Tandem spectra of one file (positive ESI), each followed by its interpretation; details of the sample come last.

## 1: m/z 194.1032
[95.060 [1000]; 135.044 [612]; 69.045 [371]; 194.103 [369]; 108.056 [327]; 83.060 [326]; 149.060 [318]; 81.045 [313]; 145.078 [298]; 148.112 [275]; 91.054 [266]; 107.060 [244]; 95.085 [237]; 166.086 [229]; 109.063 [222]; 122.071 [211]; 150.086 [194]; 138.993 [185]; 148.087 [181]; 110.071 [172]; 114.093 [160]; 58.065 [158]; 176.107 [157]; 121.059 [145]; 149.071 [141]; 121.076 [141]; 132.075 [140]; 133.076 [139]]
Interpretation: Tentative composition C8H12N5O+. This spectrum alone may not be enough to confirm it. Retention 70 s.

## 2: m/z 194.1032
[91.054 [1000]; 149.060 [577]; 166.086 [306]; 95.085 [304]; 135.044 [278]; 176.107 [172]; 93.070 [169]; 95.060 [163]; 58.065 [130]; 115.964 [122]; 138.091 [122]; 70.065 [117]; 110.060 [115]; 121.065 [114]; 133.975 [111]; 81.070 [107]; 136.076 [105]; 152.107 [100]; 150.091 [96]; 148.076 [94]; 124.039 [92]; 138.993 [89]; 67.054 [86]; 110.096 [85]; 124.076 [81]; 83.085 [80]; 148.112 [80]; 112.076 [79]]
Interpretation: Tentative composition C8H12N5O+. This spectrum alone may not be enough to confirm it. Retention 248 s.

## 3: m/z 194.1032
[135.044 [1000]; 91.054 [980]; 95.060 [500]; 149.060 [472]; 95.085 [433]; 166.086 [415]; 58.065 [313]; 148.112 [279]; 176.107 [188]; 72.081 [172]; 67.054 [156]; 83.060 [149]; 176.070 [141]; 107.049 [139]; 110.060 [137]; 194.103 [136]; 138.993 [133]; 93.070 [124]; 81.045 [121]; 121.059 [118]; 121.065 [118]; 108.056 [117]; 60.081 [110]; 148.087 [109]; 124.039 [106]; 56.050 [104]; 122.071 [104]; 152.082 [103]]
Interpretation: Tentative composition C8H12N5O+. This spectrum alone may not be enough to confirm it. Retention 123 s.

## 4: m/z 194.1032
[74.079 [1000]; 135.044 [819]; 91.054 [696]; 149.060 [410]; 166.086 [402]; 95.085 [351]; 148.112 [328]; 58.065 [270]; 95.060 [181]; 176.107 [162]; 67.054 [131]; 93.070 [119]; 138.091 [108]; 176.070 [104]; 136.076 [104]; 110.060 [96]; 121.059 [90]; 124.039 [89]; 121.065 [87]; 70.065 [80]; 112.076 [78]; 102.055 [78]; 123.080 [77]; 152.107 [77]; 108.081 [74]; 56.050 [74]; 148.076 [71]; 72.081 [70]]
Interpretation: Tentative composition C8H12N5O+. This spectrum alone may not be enough to confirm it. Retention 285 s.

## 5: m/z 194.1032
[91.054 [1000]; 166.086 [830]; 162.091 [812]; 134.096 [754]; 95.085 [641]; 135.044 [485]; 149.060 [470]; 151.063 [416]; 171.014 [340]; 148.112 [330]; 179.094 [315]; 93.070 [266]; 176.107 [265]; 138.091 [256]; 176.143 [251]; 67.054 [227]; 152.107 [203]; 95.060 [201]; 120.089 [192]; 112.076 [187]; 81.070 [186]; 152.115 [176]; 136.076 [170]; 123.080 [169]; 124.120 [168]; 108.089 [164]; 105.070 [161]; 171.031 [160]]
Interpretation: Tentative composition C8H12N5O+. This spectrum alone may not be enough to confirm it. Retention 167 s.

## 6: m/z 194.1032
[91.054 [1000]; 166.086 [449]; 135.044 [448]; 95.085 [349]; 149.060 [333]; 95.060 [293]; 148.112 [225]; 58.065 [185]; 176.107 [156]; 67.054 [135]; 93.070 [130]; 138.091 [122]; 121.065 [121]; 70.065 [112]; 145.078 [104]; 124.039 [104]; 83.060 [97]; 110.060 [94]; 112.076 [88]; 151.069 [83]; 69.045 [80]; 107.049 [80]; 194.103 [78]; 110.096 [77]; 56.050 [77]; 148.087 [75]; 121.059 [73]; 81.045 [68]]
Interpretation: Tentative composition C8H12N5O+. This spectrum alone may not be enough to confirm it. Retention 146 s.

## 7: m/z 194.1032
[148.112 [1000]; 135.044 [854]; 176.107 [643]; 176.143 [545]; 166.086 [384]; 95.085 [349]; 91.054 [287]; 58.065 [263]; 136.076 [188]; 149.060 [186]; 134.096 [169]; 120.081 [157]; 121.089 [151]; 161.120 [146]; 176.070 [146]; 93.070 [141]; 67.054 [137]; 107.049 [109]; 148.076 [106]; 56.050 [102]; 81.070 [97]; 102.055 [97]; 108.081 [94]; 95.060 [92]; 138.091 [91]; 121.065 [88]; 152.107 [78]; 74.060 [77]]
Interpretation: Tentative composition C8H12N5O+. This spectrum alone may not be enough to confirm it. Retention 188 s.

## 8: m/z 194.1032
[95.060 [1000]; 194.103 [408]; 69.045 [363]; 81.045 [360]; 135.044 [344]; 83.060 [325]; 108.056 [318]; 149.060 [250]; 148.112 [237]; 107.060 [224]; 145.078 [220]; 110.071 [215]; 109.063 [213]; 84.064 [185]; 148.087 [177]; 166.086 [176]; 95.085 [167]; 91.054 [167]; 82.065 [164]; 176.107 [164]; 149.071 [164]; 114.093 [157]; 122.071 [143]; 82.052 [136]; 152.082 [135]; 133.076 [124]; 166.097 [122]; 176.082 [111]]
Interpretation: Tentative composition C8H12N5O+. This spectrum alone may not be enough to confirm it. Retention 63 s.

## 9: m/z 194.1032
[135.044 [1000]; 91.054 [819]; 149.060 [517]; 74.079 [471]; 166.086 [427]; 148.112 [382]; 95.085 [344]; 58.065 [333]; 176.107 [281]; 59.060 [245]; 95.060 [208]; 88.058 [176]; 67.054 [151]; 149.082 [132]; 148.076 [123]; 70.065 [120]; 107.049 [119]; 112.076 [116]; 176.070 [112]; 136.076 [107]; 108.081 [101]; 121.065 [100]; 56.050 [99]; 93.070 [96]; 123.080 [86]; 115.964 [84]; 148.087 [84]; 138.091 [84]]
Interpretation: Neutral losses: CH3NO to 149.082. Tentative composition C8H12N5O+. This spectrum alone may not be enough to confirm it. Retention 277 s.

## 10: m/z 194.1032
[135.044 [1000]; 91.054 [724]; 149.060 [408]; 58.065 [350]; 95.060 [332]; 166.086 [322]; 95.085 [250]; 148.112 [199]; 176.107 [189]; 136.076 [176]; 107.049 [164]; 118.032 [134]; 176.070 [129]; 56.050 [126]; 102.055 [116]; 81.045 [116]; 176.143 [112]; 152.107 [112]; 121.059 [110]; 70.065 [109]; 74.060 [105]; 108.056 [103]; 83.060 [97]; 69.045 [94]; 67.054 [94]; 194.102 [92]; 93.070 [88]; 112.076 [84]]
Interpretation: Tentative composition C8H12N5O+. This spectrum alone may not be enough to confirm it. Retention 210 s.

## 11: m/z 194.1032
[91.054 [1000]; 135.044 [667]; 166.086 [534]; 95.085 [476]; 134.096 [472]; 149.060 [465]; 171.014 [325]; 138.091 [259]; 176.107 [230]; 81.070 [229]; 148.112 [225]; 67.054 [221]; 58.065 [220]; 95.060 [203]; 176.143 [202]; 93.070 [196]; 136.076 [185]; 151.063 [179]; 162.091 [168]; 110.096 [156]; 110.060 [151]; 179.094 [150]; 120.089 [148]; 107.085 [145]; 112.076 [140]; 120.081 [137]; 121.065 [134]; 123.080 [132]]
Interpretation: Tentative composition C8H12N5O+. This spectrum alone may not be enough to confirm it. Retention 173 s.

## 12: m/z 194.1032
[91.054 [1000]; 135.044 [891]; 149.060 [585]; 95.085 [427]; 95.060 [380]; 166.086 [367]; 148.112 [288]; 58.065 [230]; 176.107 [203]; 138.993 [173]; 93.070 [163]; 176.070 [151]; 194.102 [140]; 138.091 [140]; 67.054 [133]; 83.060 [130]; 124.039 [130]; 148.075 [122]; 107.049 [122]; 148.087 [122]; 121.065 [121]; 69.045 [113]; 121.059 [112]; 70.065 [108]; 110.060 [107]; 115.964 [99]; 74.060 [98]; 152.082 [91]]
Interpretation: Tentative composition C8H12N5O+. This spectrum alone may not be enough to confirm it. Retention 131 s.

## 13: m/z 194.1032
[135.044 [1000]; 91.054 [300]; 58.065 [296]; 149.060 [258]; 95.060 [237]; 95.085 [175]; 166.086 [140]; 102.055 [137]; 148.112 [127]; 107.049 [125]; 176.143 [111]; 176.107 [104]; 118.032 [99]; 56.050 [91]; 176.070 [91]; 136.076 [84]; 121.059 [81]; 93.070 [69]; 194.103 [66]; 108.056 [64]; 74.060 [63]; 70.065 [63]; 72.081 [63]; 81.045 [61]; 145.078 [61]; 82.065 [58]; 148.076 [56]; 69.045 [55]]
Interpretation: Tentative composition C8H12N5O+. This spectrum alone may not be enough to confirm it. Retention 203 s.

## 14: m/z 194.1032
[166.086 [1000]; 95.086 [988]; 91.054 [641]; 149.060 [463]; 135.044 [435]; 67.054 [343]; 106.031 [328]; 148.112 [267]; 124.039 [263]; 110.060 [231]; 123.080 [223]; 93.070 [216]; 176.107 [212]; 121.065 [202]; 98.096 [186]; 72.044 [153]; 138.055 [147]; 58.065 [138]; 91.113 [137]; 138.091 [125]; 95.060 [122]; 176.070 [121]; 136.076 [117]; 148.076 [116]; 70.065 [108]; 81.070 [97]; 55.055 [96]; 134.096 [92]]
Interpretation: Tentative composition C8H12N5O+. This spectrum alone may not be enough to confirm it. Retention 255 s.

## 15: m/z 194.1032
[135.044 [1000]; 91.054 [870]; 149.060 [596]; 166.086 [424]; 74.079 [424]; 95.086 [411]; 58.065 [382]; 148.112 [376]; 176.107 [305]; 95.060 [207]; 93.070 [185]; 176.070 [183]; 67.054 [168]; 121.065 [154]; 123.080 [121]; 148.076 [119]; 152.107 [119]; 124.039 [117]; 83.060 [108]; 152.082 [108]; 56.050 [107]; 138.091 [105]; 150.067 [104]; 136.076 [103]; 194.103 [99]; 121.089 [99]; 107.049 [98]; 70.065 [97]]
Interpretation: Tentative composition C8H12N5O+. This spectrum alone may not be enough to confirm it. Retention 292 s.

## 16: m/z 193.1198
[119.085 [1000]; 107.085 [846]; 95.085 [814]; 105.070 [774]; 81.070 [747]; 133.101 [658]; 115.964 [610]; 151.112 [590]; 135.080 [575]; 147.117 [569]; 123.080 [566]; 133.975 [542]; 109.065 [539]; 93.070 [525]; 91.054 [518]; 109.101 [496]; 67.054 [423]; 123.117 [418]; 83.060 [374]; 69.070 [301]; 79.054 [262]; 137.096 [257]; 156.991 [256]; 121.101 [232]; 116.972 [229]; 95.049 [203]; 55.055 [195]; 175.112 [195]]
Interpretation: Tentative composition C10H18NaO2+. This spectrum alone may not be enough to confirm it. Retention 173 s.
Structure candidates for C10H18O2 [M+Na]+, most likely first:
- Sobrerol, CC1=CCC(C(C)(C)O)CC1O: 0.29
- 2-exo-hydroxy-1,8-cineole, CC1(C)OC2(C)CCC1CC2O: 0.04
- other: 0.67

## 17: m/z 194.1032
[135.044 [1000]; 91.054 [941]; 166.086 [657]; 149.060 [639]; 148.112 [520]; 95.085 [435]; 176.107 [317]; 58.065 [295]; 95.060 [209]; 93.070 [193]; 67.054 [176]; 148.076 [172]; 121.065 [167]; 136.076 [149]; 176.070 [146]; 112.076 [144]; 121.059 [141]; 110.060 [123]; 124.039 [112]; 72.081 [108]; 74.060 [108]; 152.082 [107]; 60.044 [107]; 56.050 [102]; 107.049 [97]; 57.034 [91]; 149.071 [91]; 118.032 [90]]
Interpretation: Tentative composition C8H12N5O+. This spectrum alone may not be enough to confirm it. Retention 270 s.

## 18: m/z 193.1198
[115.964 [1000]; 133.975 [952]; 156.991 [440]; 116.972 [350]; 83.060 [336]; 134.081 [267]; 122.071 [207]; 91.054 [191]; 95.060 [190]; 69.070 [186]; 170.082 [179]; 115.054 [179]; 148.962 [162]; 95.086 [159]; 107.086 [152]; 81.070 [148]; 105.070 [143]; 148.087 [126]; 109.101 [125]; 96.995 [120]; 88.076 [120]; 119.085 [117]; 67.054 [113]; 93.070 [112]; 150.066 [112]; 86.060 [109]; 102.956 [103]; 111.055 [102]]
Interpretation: Tentative composition C10H18NaO2+. This scan alone may not settle the call. Much of the strong signal is not assigned to this ion. Retention 335 s.

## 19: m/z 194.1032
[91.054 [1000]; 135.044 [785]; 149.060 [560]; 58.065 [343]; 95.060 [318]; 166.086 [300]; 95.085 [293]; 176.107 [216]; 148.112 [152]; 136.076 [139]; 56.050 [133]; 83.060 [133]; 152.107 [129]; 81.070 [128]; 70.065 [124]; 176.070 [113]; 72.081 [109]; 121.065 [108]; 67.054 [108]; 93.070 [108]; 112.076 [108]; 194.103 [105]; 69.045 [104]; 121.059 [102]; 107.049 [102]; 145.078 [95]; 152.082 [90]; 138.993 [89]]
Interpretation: Tentative composition C8H12N5O+. This spectrum alone may not be enough to confirm it. Retention 218 s.

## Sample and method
The study covers: Mus musculus, Saccharomyces cerevisiae
Instrument: Q Exactive Plus
Preparation in this study: Q Exactive Plus LC-MS, positive mode full-scan MS1.
Method: positive mode
Data set: Raw data files for NetID manuscript
